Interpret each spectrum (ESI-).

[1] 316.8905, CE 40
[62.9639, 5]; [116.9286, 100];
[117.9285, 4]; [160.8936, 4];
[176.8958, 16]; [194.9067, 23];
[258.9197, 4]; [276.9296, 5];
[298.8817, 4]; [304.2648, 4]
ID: Likely inorganic or metal-containing ion. Observed at 398 s.

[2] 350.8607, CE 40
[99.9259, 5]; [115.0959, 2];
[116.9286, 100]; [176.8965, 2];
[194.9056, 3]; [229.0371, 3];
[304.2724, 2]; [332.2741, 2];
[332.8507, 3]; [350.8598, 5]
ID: Likely inorganic or metal-containing ion. Observed at 397 s.

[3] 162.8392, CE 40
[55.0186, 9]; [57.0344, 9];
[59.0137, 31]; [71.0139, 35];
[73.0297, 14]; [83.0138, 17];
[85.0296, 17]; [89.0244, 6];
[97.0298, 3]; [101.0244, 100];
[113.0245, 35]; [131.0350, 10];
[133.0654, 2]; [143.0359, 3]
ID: No confident formula. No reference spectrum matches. The spectrum may be mixed. Observed at 400 s.

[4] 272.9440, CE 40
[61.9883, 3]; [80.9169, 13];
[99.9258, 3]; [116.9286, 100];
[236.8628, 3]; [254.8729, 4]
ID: Likely inorganic or metal-containing ion. The spectrum may be mixed. Observed at 397 s.

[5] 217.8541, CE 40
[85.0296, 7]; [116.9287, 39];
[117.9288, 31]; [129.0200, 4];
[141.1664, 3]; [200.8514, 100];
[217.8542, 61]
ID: Likely inorganic or metal-containing ion. Observed at 398 s.

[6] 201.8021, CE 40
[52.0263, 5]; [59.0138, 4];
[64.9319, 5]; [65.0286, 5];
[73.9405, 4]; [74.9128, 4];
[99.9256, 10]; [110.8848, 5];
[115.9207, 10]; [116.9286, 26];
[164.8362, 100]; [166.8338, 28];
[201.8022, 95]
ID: Likely inorganic or metal-containing ion. Observed at 400 s.

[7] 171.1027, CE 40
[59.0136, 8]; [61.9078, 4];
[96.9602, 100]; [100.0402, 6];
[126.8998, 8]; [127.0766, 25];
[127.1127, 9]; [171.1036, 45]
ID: Best ion formula, uncertain: C9H15O3-. The spectrum may be mixed. Observed at 399 s.

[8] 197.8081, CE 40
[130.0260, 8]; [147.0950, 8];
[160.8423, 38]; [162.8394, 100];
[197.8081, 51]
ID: Likely inorganic or metal-containing ion. Observed at 402 s.

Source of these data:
Mass spectrometer: Thermo Q Exactive HF-X Orbitrap
Preparation in this study: Serum extracted with 10 volumes ice-cold 80% methanol with 13C6-hippuric acid internal standard; HILIC (SeQuant ZIC-pHILIC) LC-MS on Q Exactive HF-X, full MS with polarity switching; pooled QC with data-dependent MS/MS.
This injection: method: negative ion data-dependent MS/MS; run type: pooled QC; chromatography: HILIC; SeQuant ZIC- pHILIC (150 x 2.1mm,5um); material: Blood (serum)
Study: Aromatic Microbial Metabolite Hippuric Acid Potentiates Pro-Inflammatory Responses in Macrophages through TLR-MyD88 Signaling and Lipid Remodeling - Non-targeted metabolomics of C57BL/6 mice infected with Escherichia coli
